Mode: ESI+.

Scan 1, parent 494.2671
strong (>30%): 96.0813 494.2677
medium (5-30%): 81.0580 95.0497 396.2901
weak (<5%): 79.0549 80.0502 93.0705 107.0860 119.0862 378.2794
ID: Low-mass fragments fit 96.0813 C6H10N+, 95.0497 C6H7O+. Candidate ion formulas, none certain: C26H41NO6P+, score 0.17. tR 464 s.

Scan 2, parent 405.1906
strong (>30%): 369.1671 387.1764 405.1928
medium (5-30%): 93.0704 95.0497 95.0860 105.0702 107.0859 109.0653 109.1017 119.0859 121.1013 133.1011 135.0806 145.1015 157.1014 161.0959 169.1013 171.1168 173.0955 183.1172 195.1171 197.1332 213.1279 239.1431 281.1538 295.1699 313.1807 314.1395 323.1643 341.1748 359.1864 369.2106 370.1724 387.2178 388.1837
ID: Likely formula C22H28O7 ([M+H]+, ion C22H29O7+). Confidence 0.86. tR 458 s.
Fragment ions: 93.0704 C7H9+; 95.0497 C6H7O+; 95.0860 C7H11+; 105.0702 C8H9+; 107.0859 C8H11+; 109.0653 C7H9O+; 109.1017 C8H13+; 119.0859 C9H11+; 121.1013 C9H13+; 135.0806 C9H11O+; 161.0959 C11H13O+; 169.1013 C13H13+; 171.1168 C13H15+; 183.1172 C14H15+; 195.1171 C15H15+; 197.1332 C15H17+; 213.1279 C15H17O+ (C7H12O6 lost); 239.1431 C17H19O+ (C5H10O6 lost); 281.1538 C19H21O2+ (C3H8O5 lost); 295.1699 C20H23O2+ (C2H6O5 lost); 313.1807 C20H25O3+ (C2H4O4 lost); 323.1643 C21H23O3+ (CH6O4 lost); 341.1748 C21H25O4+ (CH2O2 + H2O lost); 359.1864 C21H27O5+ (CH2O2 lost); 405.1928 precursor

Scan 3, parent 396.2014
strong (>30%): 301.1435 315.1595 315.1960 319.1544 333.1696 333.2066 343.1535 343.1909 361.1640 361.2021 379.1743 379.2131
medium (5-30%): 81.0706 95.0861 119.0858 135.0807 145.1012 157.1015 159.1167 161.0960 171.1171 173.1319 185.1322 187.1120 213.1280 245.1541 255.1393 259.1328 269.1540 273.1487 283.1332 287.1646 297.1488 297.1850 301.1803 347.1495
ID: Likely formula C20H26O7 ([M+NH4]+, ion C20H30NO7+). Confidence 0.99. tR 471 s.
Fragment ions: 81.0706 C6H9+; 95.0861 C7H11+; 119.0858 C9H11+; 135.0807 C9H11O+; 159.1167 C12H15+; 161.0960 C11H13O+; 171.1171 C13H15+; 185.1322 C14H17+; 187.1120 C13H15O+; 213.1280 C15H17O+ (C5H13NO6 lost); 245.1541 C16H21O2+ (C4H9NO5 lost); 255.1393 C17H19O2+ (C3H11NO5 lost); 259.1328 C16H19O3+ (C4H11NO4 lost); 269.1540 C18H21O2+ (C2H9NO5 lost); 273.1487 C17H21O3+ (C3H9NO4 lost); 283.1332 C18H19O3+ (C2H11NO4 lost); 287.1646 C18H23O3+ (C2H7NO4 lost); 297.1488 C19H21O3+ (CH9NO4 lost); 301.1435 C18H21O4+ (C2H9NO3 lost); 301.1803 C19H25O3+ (CH5NO4 lost); 315.1595 C19H23O4+ (CH7NO3 lost); 319.1544 C18H23O5+ (C2H7NO2 lost); 333.1696 C19H25O5+ (CH5NO2 lost); 347.1495 C19H23O6+ (CH7NO lost)

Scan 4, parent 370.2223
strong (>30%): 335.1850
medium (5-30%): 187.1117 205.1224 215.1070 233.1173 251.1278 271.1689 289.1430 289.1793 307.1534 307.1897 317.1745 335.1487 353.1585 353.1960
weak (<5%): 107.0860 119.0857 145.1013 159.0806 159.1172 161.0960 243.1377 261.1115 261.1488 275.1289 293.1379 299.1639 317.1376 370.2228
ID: Likely formula C19H28O6 ([M+NH4]+, ion C19H32NO6+). tR 440 s.

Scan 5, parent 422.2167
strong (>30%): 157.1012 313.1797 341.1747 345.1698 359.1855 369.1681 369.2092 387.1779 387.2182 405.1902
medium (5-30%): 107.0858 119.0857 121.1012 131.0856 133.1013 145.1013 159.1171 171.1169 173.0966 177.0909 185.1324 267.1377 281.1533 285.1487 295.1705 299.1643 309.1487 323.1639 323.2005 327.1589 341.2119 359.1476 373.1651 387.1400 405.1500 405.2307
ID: Likely formula C22H28O7 ([M+NH4]+, ion C22H32NO7+). Confidence 0.94. tR 472 s.
Fragment ions: 107.0858 C8H11+; 119.0857 C9H11+; 121.1012 C9H13+; 131.0856 C10H11+; 159.1171 C12H15+; 171.1169 C13H15+; 177.0909 C11H13O2+; 185.1324 C14H17+; 285.1487 C18H21O3+ (C4H11NO4 lost); 295.1705 C20H23O2+ (C2H9NO5 lost); 299.1643 C19H23O3+ (C3H9NO4 lost); 309.1487 C20H21O3+ (C2H11NO4 lost); 313.1797 C20H25O3+ (C2H7NO4 lost); 341.1747 C21H25O4+ (CH7NO3 lost); 345.1698 C20H25O5+ (C2H7NO2 lost); 359.1855 C21H27O5+ (CH5NO2 lost); 373.1651 C21H25O6+ (CH7NO lost)

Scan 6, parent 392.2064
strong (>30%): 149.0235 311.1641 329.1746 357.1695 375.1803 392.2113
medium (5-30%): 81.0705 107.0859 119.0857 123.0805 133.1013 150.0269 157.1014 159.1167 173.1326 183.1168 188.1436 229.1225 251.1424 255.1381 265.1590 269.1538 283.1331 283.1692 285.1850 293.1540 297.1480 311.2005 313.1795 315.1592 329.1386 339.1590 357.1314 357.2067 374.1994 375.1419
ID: Likely formula C21H26O6 ([M+NH4]+, ion C21H30NO6+). Confidence 0.90. tR 467 s.
Fragment ions: 81.0705 C6H9+; 107.0859 C8H11+; 119.0857 C9H11+; 123.0805 C8H11O+; 149.0235 C8H5O3+; 159.1167 C12H15+; 173.1326 C13H17+; 183.1168 C14H15+; 188.1436 C13H18N+; 229.1225 C15H17O2+ (C6H13NO4 lost); 255.1381 C17H19O2+ (C4H11NO4 lost); 265.1590 C19H21O+ (C2H9NO5 lost); 269.1538 C18H21O2+ (C3H9NO4 lost); 283.1331 C18H19O3+ (C3H11NO3 lost); 283.1692 C19H23O2+ (C2H7NO4 lost); 285.1850 C19H25O2+ (C2H5NO4 lost); 293.1540 C20H21O2+ (CH9NO4 lost); 311.1641 C20H23O3+ (CH7NO3 lost); 315.1592 C19H23O4+ (C2H7NO2 lost); 329.1386 C19H21O5+ (C2H9NO lost); 339.1590 C21H23O4+ (2 H2O + NH3 lost); 357.1695 C21H25O5+ (H2O + NH3 lost); 375.1803 C21H27O6+ (NH3 lost); 392.2113 precursor

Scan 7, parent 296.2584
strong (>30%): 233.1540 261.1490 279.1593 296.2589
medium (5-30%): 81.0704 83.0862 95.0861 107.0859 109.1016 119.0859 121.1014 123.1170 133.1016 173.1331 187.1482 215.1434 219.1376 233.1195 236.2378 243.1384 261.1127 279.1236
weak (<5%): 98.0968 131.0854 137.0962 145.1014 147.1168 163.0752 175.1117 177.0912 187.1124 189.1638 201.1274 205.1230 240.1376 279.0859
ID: Ion formula probably C18H34NO2+. A better scan would help confirm this. tR 465 s.

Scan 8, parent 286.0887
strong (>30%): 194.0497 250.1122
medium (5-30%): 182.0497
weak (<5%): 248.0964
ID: Likely formula C11H16ClN5S ([M+H]+, ion C11H17ClN5S+). Confidence 0.74. tR 459 s.
Fragment ions: 182.0497 C6H8N5S+ (C5H9Cl lost); 194.0497 C7H8N5S+ (C4H9Cl lost); 250.1122 C11H16N5S+ (HCl lost)

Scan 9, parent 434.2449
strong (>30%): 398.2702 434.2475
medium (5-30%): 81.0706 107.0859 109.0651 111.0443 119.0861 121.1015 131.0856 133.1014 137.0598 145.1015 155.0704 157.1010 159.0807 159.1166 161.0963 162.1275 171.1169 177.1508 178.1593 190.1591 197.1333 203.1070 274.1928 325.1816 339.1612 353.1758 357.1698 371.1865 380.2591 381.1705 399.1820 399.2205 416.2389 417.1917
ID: Mass differences fit HCl to 398.2702. Low-mass fragments fit 171.1169 C13H15+, 155.0704 C8H11O3+, 131.0856 C10H11+, 121.1015 C9H13+, 119.0861 C9H11+, 111.0443 C6H7O2+, 109.0651 C7H9O+, 107.0859 C8H11+, 81.0706 C6H9+. tR 454 s.

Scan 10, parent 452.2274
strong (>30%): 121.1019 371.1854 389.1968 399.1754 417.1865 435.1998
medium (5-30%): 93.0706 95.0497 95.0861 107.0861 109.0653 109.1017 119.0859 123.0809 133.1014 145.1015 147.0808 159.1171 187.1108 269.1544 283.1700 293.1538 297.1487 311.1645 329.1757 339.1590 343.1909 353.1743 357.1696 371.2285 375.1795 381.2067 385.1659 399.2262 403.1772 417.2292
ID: The ion is C23H34NO8+. Confidence 1.00. tR 468 s.
Fragment ions: 93.0706 C7H9+; 95.0497 C6H7O+; 95.0861 C7H11+; 107.0861 C8H11+; 109.0653 C7H9O+; 109.1017 C8H13+; 119.0859 C9H11+; 121.1019 C9H13+; 123.0809 C8H11O+; 147.0808 C10H11O+; 159.1171 C12H15+; 269.1544 C18H21O2+ (C5H13NO6 lost); 283.1700 C19H23O2+ (C4H11NO6 lost); 293.1538 C20H21O2+ (C3H13NO6 lost); 311.1645 C20H23O3+ (C3H11NO5 lost); 329.1757 C20H25O4+ (C3H9NO4 lost); 339.1590 C21H23O4+ (C2H11NO4 lost); 343.1909 C21H27O4+ (C2H7NO4 lost); 357.1696 C21H25O5+ (C2H9NO3 lost); 371.1854 C22H27O5+ (CH7NO3 lost); 385.1659 C22H25O6+ (CH9NO2 lost); 389.1968 C22H29O6+ (CH5NO2 lost); 399.2262 C20H33NO7+•; 403.1772 C22H27O7+ (CH7NO lost)

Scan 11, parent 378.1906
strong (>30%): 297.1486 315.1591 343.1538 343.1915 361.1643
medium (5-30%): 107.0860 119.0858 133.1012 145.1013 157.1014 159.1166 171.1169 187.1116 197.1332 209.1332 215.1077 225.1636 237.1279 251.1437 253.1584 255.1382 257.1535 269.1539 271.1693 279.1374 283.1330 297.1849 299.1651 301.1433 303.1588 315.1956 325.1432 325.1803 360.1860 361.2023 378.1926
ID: Likely formula C20H24O6 ([M+NH4]+, ion C20H28NO6+). tR 456 s.

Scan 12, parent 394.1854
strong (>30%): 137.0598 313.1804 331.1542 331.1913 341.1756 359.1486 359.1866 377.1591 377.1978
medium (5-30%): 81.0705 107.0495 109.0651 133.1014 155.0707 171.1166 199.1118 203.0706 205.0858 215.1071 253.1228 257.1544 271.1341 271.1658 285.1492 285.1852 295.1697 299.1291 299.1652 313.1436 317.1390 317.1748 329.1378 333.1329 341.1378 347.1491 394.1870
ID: Likely formula C20H24O7 ([M+NH4]+, ion C20H28NO7+). tR 435 s.

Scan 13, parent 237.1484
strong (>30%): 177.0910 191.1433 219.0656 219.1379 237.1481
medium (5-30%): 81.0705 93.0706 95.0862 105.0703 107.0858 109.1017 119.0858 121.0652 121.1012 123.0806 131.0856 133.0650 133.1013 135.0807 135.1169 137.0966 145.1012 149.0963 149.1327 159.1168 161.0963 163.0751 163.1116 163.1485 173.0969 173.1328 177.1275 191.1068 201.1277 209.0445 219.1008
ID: Likely formula C14H20O3 ([M+H]+, ion C14H21O3+). Confidence 0.82. tR 448 s.
Structure candidates for C14H20O3 [M+H]+, most likely first: CC(=O)C=C(C)C12OOC(C=C1C)CC2(C)C, p=9%; foedanolide, CCCCC1C(=O)C(C)=C(C)C12CCC(=O)O2, p=4%; something else, p=87%
Fragment ions: 81.0705 C6H9+ (C8H12O3 lost); 93.0706 C7H9+ (C7H12O3 lost); 95.0862 C7H11+ (C7H10O3 lost); 105.0703 C8H9+ (C6H12O3 lost); 107.0858 C8H11+ (C6H10O3 lost); 109.1017 C8H13+ (C6H8O3 lost); 119.0858 C9H11+ (C5H10O3 lost); 121.0652 C8H9O+ (C6H12O2 lost); 121.1012 C9H13+ (C5H8O3 lost); 123.0806 C8H11O+ (C6H10O2 lost); 131.0856 C10H11+ (C4H10O3 lost); 133.0650 C9H9O+ (C5H12O2 lost); 135.0807 C9H11O+ (C5H10O2 lost); 135.1169 C10H15+ (C4H6O3 lost); 137.0966 C9H13O+ (C5H8O2 lost); 149.0963 C10H13O+ (C4H8O2 lost); 149.1327 C11H17+ (C3H4O3 lost); 159.1168 C12H15+ (C2H6O3 lost); 161.0963 C11H13O+ (C3H8O2 lost); 163.0751 C10H11O2+ (C4H10O lost); 163.1116 C11H15O+ (C3H6O2 lost); 163.1485 C12H19+ (C2H2O3 lost); 173.1328 C13H17+ (CH2O2 + H2O lost); 177.0910 C11H13O2+ (C3H8O lost); 177.1275 C12H17O+ (C2H4O2 lost); 191.1068 C12H15O2+ (C2H6O lost); 191.1433 C13H19O+ (CH2O2 lost); 201.1277 C14H17O+ (2 H2O lost); 219.1379 C14H19O2+ (H2O lost); 237.1481 precursor

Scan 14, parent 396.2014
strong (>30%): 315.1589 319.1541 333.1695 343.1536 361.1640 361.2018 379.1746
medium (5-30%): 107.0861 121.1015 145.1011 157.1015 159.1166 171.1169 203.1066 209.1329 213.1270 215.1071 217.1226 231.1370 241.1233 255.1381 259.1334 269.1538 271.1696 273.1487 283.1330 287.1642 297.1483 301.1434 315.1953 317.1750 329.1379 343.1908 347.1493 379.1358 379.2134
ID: Likely formula C20H26O7 ([M+NH4]+, ion C20H30NO7+). tR 440 s.

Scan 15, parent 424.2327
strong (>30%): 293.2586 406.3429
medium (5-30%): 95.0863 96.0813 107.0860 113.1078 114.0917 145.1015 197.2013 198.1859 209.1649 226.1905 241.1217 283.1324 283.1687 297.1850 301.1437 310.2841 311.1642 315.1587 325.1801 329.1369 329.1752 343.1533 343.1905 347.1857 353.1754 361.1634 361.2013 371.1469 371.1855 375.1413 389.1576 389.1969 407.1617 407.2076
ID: The ion is C22H34NO7+. tR 453 s.

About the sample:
Source given for the study: environmental samples
Mass spectrometer: Q Exactive
Preparation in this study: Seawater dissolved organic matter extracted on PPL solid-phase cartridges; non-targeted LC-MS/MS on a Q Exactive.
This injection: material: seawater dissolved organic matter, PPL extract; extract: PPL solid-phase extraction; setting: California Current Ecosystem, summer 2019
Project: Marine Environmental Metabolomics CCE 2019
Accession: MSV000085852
